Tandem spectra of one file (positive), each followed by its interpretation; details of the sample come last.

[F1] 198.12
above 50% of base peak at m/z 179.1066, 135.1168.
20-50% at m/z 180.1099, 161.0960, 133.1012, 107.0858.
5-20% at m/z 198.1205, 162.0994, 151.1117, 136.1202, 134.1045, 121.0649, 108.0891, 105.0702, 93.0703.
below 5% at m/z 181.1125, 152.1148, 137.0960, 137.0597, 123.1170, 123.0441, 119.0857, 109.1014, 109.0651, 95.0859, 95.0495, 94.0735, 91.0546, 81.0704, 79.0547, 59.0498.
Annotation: Likely Loliolide, CC1(C)CC(O)CC2(C)OC(=O)C=C12 (C11H16O3, [M+H]+). Class: Benzofurans. The selected precursor is its M+1 isotope peak. Observed at 2.3 min.

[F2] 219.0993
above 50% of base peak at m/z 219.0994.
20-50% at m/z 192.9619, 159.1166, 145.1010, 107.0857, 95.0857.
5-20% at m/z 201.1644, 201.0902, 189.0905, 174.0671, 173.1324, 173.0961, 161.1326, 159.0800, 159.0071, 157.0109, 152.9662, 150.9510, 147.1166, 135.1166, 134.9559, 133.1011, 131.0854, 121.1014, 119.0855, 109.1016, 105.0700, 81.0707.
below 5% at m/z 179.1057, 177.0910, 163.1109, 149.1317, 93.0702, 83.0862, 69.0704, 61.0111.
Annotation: Fragments with one fitting formula: 119.0855 C9H11+, 109.1016 C8H13+, 107.0857 C8H11+, 105.0700 C8H9+, 95.0857 C7H11+, 93.0702 C7H9+, 83.0862 C6H11+, 69.0704 C5H9+. Formula: undetermined. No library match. Observed at 2.3 min.

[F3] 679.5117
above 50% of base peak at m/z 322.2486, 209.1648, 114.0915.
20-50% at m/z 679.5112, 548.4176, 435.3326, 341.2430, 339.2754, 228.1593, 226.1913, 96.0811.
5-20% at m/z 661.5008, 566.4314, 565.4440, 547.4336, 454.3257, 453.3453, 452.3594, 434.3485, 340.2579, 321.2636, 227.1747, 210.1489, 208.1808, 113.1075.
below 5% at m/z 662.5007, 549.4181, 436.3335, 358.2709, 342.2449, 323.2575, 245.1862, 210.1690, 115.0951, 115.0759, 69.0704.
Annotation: Fragments with one fitting formula: 114.0915 C6H12NO+, 113.1075 C6H13N2+, 96.0811 C6H10N+. Formula: undetermined. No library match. Observed at 2.3 min.

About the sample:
Species: Euphorbiaceae
Instrument: Q-Exactive Plus
Preparation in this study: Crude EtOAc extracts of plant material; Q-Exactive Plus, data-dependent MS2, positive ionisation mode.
Method: Q-Exactive Plus, ddMS2, positive mode
Setting: New Caledonia
Extract: ethyl acetate
Material: plant crude extract
Dataset: New Caledonian Euphorbiaceae part1
Accession: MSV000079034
